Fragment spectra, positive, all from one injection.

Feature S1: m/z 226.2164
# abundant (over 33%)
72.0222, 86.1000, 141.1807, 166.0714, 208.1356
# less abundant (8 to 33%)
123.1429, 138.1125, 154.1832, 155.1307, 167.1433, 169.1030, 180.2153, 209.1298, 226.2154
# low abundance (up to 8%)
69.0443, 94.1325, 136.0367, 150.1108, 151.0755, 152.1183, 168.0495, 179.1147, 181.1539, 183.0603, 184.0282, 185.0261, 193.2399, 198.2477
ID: Tentative composition C14H28NO+. This scan alone may not settle the call. Some main peaks are unassigned, so the spectrum may be mixed. tR 4794 s.

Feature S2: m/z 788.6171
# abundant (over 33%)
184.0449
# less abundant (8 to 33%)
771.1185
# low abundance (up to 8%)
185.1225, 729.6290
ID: Tentative composition C44H87NO8P+. This scan alone may not settle the call. tR 4735 s.

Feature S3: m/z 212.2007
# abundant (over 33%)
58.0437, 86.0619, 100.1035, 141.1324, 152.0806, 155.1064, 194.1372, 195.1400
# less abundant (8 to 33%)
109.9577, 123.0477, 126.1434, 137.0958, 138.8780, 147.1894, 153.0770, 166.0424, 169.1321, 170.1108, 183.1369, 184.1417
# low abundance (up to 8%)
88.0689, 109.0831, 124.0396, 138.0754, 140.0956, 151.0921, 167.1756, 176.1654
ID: Tentative composition C13H26NO+. Some main peaks are unassigned, so the spectrum may be mixed. tR 4748 s.

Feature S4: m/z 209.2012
# abundant (over 33%)
209.2010 [C13H25N2+ (precursor)]
# low abundance (up to 8%)
100.1118 [C6H14N+ (C7H11N lost)], 139.1230 [C8H15N2+ (C5H10 lost)], 153.1387 [C9H17N2+ (C4H8 lost)], 182.1904 [C12H24N+ (HCN lost)]
ID: Ion C13H25N2+, likely [M+H]+ of C13H24N2; structure open. Estimated probability 0.82. tR 4736 s.

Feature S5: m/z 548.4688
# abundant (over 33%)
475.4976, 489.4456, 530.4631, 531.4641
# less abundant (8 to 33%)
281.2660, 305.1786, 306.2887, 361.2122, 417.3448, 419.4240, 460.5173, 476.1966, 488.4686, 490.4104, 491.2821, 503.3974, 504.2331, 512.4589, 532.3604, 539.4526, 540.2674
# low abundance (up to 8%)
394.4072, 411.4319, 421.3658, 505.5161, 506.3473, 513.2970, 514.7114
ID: Tentative composition C34H62NO4+. This scan alone may not settle the call. tR 4771 s.

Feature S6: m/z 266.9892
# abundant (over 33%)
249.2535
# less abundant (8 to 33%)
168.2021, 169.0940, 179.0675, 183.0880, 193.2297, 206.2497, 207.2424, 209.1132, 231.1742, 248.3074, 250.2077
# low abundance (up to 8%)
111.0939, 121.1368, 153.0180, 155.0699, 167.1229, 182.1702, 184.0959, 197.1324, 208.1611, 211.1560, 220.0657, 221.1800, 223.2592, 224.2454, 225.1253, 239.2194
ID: Reads as inorganic or metal-containing ion. This scan alone may not settle the call. Estimated probability 0.78. tR 4730 s.

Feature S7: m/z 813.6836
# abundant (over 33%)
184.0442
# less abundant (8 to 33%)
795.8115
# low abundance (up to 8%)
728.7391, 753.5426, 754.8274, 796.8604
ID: Tentatively the lipid SM 42:2;O2 (C47H93N2O6P, [M+H]+). This scan alone may not settle the call. Estimated probability 0.69. tR 4726 s.

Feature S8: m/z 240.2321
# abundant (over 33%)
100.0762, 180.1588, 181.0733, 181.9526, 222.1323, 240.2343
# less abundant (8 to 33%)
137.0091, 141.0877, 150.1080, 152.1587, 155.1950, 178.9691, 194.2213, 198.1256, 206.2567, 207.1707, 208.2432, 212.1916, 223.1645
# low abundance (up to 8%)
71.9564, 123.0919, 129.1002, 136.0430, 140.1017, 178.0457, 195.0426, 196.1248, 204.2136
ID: Fragments with one fitting formula: 100.0762 C5H10NO+. No confident formula. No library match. tR 4749 s.

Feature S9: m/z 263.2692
# abundant (over 33%)
132.1382 [C7H18NO+ (C7H17NO lost)]
# less abundant (8 to 33%)
205.0060, 222.9767
# low abundance (up to 8%)
146.1540, 179.0269, 220.9749
ID: Tentative composition C14H35N2O2+. Estimated probability 0.81. tR 4754 s.

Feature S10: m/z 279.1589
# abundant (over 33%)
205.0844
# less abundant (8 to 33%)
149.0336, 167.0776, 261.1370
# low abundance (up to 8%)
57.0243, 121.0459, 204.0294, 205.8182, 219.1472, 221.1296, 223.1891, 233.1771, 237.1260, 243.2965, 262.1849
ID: Tentative composition C16H23O4+. tR 4769 s.

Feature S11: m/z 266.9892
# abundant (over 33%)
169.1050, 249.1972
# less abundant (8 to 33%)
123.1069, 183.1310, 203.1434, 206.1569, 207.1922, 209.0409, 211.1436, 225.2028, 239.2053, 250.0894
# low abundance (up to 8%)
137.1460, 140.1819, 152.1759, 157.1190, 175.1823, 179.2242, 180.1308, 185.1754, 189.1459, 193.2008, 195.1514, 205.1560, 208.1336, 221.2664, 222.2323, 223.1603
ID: Reads as inorganic or metal-containing ion. This scan alone may not settle the call. Estimated probability 0.78. tR 4793 s.

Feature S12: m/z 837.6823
# abundant (over 33%)
654.6147 [C42H81NNaO2+ (C5H14NO4P lost)], 778.6068 [C44H86NNaO6P+ (C3H9N lost)]
# less abundant (8 to 33%)
837.6815 [C47H95N2NaO6P+ (precursor)]
# low abundance (up to 8%)
146.9816 [C2H5NaO4P+], 184.0735, 632.6328
ID: Likely the lipid SM 42:1;O2 (C47H95N2O6P, [M+Na]+). Estimated probability 0.80. tR 4785 s.

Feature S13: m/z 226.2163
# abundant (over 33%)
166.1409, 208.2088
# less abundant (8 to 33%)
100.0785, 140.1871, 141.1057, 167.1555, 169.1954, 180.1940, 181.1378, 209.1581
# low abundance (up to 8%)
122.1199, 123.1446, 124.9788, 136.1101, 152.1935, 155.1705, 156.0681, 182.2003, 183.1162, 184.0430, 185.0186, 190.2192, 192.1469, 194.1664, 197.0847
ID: Tentative composition C14H28NO+. Some main peaks are unassigned, so the spectrum may be mixed. tR 4731 s.

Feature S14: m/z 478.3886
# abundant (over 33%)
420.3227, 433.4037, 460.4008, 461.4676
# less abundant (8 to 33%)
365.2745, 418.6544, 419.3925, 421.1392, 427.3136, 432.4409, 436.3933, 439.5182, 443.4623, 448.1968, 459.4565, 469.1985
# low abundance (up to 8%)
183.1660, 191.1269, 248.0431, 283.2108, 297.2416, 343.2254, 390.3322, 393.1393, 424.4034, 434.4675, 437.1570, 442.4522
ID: Tentative composition C29H52NO4+. This scan alone may not settle the call. Some main peaks are unassigned, so the spectrum may be mixed. tR 4757 s.

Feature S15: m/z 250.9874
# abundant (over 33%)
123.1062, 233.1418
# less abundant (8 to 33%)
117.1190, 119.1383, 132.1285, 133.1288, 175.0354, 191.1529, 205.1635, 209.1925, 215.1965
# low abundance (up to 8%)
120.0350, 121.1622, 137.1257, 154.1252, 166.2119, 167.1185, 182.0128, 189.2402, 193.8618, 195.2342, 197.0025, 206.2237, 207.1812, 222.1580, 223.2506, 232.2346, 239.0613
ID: Reads as inorganic or metal-containing ion. This scan alone may not settle the call. Estimated probability 0.78. tR 4785 s.

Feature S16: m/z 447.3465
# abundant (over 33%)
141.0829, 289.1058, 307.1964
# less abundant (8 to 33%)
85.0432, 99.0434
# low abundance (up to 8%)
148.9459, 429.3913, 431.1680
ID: Tentative composition C28H47O4+. This scan alone may not settle the call. Some main peaks are unassigned, so the spectrum may be mixed. tR 4774 s.

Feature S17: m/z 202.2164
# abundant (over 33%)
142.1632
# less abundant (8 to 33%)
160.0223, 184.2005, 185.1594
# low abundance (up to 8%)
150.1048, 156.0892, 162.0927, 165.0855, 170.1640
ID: Tentative composition C12H28NO+. This scan alone may not settle the call. Some main peaks are unassigned, so the spectrum may be mixed. tR 4739 s.

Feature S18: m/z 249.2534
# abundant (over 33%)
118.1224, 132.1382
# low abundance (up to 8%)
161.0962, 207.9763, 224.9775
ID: Fragments with one fitting formula: 132.1382 C7H18NO+, 118.1224 C6H16NO+. No confident formula. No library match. tR 4783 s.

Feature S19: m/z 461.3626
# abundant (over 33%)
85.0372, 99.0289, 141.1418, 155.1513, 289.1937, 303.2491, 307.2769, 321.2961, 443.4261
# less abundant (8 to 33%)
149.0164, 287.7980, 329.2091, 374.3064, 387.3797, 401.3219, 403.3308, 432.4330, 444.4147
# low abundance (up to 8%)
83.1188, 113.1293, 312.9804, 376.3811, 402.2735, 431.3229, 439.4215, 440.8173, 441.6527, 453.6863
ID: Ion formula C29H49O4+; adduct and structure open. This scan alone may not settle the call. Some main peaks are unassigned, so the spectrum may be mixed. tR 4742 s.

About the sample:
Sample origin: Homo sapiens
Acquired on: LTQ Orbitrap Velos
Sample: treatment: mock infection (no virus); method: lipidomics LC-MS/MS, positive mode, HSS T3, LTQ Orbitrap Velos; time: 0 h; material: primary lung fibroblasts
Project: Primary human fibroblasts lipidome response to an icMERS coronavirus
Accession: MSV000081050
